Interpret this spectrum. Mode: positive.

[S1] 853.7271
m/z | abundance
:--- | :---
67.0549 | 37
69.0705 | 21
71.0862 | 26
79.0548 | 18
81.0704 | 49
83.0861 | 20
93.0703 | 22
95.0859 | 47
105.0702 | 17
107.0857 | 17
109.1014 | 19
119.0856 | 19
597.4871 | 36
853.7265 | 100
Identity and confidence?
Tentative composition C55H97O6+. Elutes at 1010 s.
Fragment ions: 853.7265 C55H97O6+ precursor; 119.0856 C9H11+; 109.1014 C8H13+; 107.0857 C8H11+; 105.0702 C8H9+; 95.0859 C7H11+; 93.0703 C7H9+; 83.0861 C6H11+; 81.0704 C6H9+; 79.0548 C6H7+; 71.0862 C5H11+; 69.0705 C5H9+; 67.0549 C5H7+

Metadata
Sample origin: Homo sapiens
Acquired on: Q-Exactive MS
Study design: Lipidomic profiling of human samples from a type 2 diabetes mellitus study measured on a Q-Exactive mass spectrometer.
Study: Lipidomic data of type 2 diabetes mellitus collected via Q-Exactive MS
Keywords: metabolomics
Repository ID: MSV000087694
